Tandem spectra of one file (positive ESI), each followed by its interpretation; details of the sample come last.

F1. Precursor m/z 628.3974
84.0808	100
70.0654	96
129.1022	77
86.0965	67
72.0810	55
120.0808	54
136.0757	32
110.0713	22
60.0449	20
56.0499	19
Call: Fragments with one fitting formula: 136.0757 C8H10NO+, 129.1022 C6H13N2O+, 120.0808 C8H10N+, 110.0713 C5H8N3+, 86.0965 C5H12N+, 84.0808 C5H10N+, 72.0810 C4H10N+, 70.0654 C4H8N+, 60.0449 C2H6NO+, 56.0499 C3H6N+. Often a marker: 136.0757 (tyrosine immonium), 120.0808 (phenylalanine immonium), 110.0713 (histidine immonium); isomers are possible. RT = 253 s

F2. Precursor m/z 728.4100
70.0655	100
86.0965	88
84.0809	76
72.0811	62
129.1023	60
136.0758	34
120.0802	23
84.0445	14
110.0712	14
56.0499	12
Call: Fragments with one fitting formula: 136.0758 C8H10NO+, 129.1023 C6H13N2O+, 120.0802 C8H10N+, 110.0712 C5H8N3+, 86.0965 C5H12N+, 84.0809 C5H10N+, 84.0445 C4H6NO+, 72.0811 C4H10N+, 70.0655 C4H8N+, 56.0499 C3H6N+. Often a marker: 136.0758 (tyrosine immonium), 120.0802 (phenylalanine immonium), 86.0965 (leucine or isoleucine immonium); isomers are possible. RT = 257 s

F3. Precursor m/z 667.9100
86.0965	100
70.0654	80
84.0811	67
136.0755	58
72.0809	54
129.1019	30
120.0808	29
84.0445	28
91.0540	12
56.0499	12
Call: Fragments with one fitting formula: 136.0755 C8H10NO+, 129.1019 C6H13N2O+, 120.0808 C8H10N+, 91.0540 C7H7+, 86.0965 C5H12N+, 84.0811 C5H10N+, 84.0445 C4H6NO+, 72.0809 C4H10N+, 70.0654 C4H8N+, 56.0499 C3H6N+. Often a marker: 136.0755 (tyrosine immonium), 120.0808 (phenylalanine immonium), 86.0965 (leucine or isoleucine immonium); isomers are possible. RT = 259 s

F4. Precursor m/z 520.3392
184.0734	100	C5H15NO4P+
104.1070	85	C5H14NO+
86.0965	25	C5H12N+
460.2509	11
105.1100	9
146.9815	9
461.2533	7
520.3378	6	precursor
124.9998	5	C2H6O4P+
60.0812	4	C3H10N+
Call: Tentatively the lipid LPC 18:2 (C26H50NO7P, [M+H]+). (p = 0.52). RT = 371 s

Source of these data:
Organism: Mus musculus
MS platform: Q Exactive
Sample metadata: sex: female; material: uterus; method: C18 reverse phase, positive ESI, Q Exactive; extract: methanol-water (1:1)
Data set: ABX 3D Mouse Plates 17-21
Repository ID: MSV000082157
